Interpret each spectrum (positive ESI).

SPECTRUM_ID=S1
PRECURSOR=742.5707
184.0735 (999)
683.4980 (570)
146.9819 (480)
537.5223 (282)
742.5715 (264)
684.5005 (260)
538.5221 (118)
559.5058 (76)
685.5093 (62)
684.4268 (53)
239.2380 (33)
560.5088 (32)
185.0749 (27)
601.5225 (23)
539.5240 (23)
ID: Likely the lipid PC O-34:3 (C42H80NO7P, [M+H]+). RT 7.5 min.
Fragment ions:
- 537.5223: C35H69O3+
- 538.5221: C34H68NO3+
- 683.4980: C39H72O7P+ (C3H9N lost)
- 685.5093: C39H74O7P+ (C3H7N lost)
- 742.5715: C42H81NO7P+ (precursor)

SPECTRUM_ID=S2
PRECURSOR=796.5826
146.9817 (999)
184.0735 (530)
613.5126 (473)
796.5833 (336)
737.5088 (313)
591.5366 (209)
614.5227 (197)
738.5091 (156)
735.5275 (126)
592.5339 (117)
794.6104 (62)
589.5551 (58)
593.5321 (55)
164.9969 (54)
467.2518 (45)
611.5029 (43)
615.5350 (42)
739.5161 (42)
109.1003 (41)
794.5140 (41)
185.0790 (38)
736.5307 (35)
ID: Tentative composition C45H83NO8P+. Likely class: Glycerophospholipids. A better scan would help confirm this. RT 7.7 min.
Fragment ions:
- 109.1003: C8H13+
- 589.5551: C39H73O3+
- 591.5366: C38H71O4+
- 615.5350: C40H71O4+
- 735.5275: C43H76O7P+ (C2H7NO lost)
- 737.5088: C42H74O8P+ (C3H9N lost)
- 738.5091: C41H73NO8P+ (C4H10 lost)
- 796.5833: C45H83NO8P+ (precursor)

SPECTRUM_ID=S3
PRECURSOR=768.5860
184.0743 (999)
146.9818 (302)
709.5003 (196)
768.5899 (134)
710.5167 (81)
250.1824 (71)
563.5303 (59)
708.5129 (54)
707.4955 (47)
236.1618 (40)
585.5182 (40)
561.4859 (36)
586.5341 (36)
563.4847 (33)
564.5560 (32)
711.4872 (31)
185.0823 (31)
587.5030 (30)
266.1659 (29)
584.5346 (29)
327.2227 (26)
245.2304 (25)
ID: Tentative composition C42H84NNaO7P+. Likely class: Glycerophospholipids. RT 7.7 min.
Fragment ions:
- 146.9818: C2H5NaO4P+
- 710.5167: C38H74NNaO7P+ (C4H10 lost)
- 768.5899: C42H84NNaO7P+ (precursor)

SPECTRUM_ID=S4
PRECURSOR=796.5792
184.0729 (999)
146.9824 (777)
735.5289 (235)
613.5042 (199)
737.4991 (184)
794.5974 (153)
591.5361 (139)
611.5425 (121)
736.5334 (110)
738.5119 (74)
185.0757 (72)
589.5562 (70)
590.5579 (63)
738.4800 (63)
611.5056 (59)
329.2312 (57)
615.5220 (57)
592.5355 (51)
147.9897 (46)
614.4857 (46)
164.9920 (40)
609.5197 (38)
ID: Tentative composition C45H83NO8P+. RT 8.1 min.
Fragment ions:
- 146.9824: C4H4O4P+
- 184.0729: C5H15NO4P+
- 329.2312: C18H33O5+
- 589.5562: C39H73O3+
- 590.5579: C35H77NO3P+
- 591.5361: C38H71O4+
- 611.5425: C41H71O3+
- 735.5289: C43H76O7P+ (C2H7NO lost)
- 738.5119: C41H73NO8P+ (C4H10 lost)

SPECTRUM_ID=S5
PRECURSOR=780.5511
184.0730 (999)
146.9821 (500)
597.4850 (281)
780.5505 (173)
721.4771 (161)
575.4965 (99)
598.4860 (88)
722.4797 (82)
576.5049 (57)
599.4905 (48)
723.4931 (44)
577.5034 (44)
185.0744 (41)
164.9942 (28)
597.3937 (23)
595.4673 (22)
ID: Tentative composition C42H80NNaO8P+. RT 8.2 min.
Fragment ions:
- 146.9821: C2H5NaO4P+
- 721.4771: C39H71NaO8P+ (C3H9N lost)
- 722.4797: C38H70NNaO8P+ (C4H10 lost)
- 723.4931: C39H73NaO8P+ (C3H7N lost)
- 780.5505: C42H80NNaO8P+ (precursor)

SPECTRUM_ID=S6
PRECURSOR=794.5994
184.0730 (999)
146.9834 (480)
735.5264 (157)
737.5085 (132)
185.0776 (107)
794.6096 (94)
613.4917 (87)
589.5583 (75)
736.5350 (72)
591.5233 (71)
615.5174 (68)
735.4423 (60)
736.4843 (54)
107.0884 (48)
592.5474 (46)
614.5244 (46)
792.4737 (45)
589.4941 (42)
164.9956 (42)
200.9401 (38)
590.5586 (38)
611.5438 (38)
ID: Likely the lipid PC O-38:5 (C46H84NO7P, [M+H]+). RT 8.3 min.
Fragment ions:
- 146.9834: C4H4O4P+
- 164.9956: C4H6O5P+
- 184.0730: C5H15NO4P+
- 589.4941: C34H70O5P+
- 589.5583: C39H73O3+
- 735.5264: C43H76O7P+ (C3H9N lost)
- 736.5350: C42H75NO7P+ (C4H10 lost)
- 794.6096: C46H85NO7P+ (precursor)

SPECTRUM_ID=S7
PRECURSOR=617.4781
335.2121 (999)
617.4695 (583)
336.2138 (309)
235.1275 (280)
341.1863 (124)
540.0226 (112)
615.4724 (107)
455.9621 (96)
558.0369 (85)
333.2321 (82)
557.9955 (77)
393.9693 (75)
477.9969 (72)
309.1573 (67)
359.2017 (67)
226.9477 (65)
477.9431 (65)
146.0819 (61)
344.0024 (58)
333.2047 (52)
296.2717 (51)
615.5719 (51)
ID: Tentative composition C36H66NaO6+. A better scan would help confirm this. Much of the strong signal is not assigned to this ion. RT 8.5 min.

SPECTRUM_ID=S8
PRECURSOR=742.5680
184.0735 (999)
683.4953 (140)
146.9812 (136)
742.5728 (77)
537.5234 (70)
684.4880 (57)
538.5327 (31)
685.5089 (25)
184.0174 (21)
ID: Likely the lipid PC O-34:3 (C42H80NO7P, [M+H]+). RT 8.6 min.
Fragment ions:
- 537.5234: C35H69O3+
- 683.4953: C39H72O7P+ (C3H9N lost)
- 684.4880: C38H71NO7P+ (C4H10 lost)
- 742.5728: C42H81NO7P+ (precursor)

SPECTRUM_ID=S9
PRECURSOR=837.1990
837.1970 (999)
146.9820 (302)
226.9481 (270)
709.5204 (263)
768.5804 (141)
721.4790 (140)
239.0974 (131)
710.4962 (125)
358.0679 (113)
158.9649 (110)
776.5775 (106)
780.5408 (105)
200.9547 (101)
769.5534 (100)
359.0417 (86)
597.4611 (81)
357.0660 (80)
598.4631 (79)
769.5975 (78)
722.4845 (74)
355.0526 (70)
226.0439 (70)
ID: Reads as siloxane background ion. A better scan would help confirm this. RT 8.9 min.

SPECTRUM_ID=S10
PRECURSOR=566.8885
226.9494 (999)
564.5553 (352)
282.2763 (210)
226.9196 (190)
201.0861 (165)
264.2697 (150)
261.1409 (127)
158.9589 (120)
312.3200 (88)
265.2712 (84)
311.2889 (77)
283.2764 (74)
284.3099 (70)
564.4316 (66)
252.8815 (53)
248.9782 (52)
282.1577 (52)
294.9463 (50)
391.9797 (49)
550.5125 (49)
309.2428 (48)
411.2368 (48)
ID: Likely salt cluster ion: C8O8F12Na5+. A better scan would help confirm this. RT 8.9 min.

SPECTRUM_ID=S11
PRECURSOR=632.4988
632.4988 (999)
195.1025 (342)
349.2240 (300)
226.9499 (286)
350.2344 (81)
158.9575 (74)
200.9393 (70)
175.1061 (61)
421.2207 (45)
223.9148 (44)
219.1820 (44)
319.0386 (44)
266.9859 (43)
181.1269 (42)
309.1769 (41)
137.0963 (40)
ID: Tentative composition C39H67O6+. The selected precursor is its M+1 isotope peak. RT 9.0 min.

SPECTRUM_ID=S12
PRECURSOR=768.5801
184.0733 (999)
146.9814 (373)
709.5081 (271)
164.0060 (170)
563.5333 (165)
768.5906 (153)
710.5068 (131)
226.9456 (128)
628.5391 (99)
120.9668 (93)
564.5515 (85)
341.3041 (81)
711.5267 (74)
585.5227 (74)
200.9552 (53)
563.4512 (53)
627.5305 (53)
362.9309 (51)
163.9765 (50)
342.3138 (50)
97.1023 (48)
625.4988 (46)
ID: Tentative composition C44H83NO7P+. A better scan would help confirm this. RT 9.0 min.
Fragment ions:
- 97.1023: C7H13+
- 120.9668: C2H2O4P+
- 184.0733: C5H15NO4P+
- 341.3041: C21H41O3+
- 342.3138: C24H40N+
- 564.5515: C40H70N+
- 628.5391: C37H75NO4P+
- 710.5068: C40H73NO7P+ (C4H10 lost)
- 711.5267: C41H76O7P+ (C3H7N lost)
- 768.5906: C44H83NO7P+ (precursor)

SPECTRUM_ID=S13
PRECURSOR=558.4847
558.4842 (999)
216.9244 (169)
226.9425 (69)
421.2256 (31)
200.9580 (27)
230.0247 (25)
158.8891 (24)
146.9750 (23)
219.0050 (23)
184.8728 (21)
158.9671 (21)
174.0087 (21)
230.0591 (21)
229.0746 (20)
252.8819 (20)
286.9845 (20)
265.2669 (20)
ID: Tentative composition C36H64NO3+. A better scan would help confirm this. RT 9.0 min.

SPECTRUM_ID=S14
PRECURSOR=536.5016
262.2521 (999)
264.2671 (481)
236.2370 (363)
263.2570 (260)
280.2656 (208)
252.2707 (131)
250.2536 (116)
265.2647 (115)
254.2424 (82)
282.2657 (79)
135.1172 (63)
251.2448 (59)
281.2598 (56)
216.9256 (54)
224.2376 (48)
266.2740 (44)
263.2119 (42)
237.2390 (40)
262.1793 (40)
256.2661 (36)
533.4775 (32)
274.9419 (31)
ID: Tentative composition C34H66NO3+. This ion alone may not settle the call. RT 9.1 min.
Fragment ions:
- 135.1172: C10H15+
- 224.2376: C15H30N+
- 236.2370: C16H30N+
- 250.2536: C17H32N+
- 252.2707: C17H34N+
- 262.2521: C18H32N+
- 264.2671: C18H34N+
- 280.2656: C18H34NO+

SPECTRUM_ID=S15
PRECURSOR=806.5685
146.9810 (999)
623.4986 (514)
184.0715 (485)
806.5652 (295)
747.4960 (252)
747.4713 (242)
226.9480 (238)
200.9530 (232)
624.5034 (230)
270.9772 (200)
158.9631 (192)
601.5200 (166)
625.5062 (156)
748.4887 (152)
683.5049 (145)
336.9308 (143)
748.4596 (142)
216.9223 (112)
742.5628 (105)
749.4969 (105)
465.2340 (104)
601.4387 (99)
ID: Tentative composition C46H81NO8P+. RT 9.1 min.

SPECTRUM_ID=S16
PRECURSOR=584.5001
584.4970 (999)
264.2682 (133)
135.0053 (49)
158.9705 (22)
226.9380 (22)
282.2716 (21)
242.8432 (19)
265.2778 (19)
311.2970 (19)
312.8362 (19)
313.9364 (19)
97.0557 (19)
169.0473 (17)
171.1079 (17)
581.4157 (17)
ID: Tentative composition C38H66NO3+. A better scan would help confirm this. RT 9.1 min.

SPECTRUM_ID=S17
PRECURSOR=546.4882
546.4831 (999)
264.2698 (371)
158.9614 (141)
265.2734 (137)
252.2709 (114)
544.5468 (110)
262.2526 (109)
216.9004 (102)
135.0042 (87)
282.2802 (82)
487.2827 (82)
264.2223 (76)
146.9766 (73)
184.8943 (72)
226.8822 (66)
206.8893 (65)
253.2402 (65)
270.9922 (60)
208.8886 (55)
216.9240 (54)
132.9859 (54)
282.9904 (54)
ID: Tentative composition C35H64NO3+. A better scan would help confirm this. RT 9.2 min.

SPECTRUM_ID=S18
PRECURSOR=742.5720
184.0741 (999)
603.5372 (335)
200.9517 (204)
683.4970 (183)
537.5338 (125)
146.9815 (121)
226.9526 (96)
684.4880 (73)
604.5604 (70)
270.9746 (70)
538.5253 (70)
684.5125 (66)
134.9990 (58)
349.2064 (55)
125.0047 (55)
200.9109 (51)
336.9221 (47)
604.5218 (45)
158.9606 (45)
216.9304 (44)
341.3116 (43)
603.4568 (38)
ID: Likely the lipid PC O-34:3 (C42H80NO7P, [M+H]+). RT 9.2 min.
Fragment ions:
- 537.5338: C39H69+
- 603.5372: C39H71O4+
- 683.4970: C39H72O7P+ (C3H9N lost)
- 684.4880: C38H71NO7P+ (C4H10 lost)

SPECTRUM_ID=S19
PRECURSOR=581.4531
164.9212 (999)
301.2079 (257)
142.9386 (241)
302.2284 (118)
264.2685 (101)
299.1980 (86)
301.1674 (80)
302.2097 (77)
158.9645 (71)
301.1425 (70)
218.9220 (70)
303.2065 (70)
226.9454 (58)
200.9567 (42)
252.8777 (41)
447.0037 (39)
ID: Ion formula C36H62NaO4+; adduct and structure open. A better scan would help confirm this. Much of the strong signal is not assigned to this ion. RT 9.3 min.

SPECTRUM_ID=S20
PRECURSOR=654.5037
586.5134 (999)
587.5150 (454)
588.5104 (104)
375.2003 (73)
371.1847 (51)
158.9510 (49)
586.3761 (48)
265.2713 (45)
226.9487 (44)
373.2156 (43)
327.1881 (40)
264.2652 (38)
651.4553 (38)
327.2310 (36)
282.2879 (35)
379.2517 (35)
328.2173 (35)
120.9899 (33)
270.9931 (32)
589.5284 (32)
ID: Reads as inorganic or metal-containing ion. RT 9.5 min.

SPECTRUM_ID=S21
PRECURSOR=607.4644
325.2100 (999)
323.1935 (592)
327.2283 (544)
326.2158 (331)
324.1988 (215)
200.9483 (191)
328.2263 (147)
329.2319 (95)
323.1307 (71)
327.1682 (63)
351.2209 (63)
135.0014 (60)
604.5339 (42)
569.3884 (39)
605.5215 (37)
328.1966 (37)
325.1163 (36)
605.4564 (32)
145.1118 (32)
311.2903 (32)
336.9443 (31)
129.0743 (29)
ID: Tentatively CCC=CCC=CCC=CCC=CCC=CCCCC(=O)OC(CCCCCCCCC)CCCCCCCC(=O)O or a related isomer (C38H64O4, [M+Na]+). A better scan would help confirm this. RT 9.6 min.
Fragment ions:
- 325.2100: C20H30NaO2+
Ranked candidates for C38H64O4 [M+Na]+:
- 10% CCC=CCC=CCC=CCC=CCC=CCCCC(=O)OC(CCCCCCCCC)CCCCCCCC(=O)O
- 6% CCC=CCC=CCC=CCC=CCC=CCCCC(=O)OC(CCCCCC)CCCCCCCCCCC(=O)O
- 4% CCC=CCC=CCC=CCC=CCC=CCCCC(=O)OC(CCCCCCCC)CCCCCCCCC(=O)O
- 4% CCC=CCC=CCC=CCC=CCC=CCCCC(=O)OC(CCCCCCCCCC)CCCCCCC(=O)O
- 3% CCC=CCC=CCC=CCC=CCC=CCCCC(=O)OC(CCCCCCCCCCC)CCCCCC(=O)O
- 73% none of these

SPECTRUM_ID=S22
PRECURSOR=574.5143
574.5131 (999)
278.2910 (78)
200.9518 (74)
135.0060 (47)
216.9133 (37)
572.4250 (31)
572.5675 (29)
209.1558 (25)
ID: Ion formula C35H69NNaO3+; adduct and structure open. This ion alone may not settle the call. RT 9.6 min.

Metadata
Source given for the study: animalia
Instrument: maXis
Preparation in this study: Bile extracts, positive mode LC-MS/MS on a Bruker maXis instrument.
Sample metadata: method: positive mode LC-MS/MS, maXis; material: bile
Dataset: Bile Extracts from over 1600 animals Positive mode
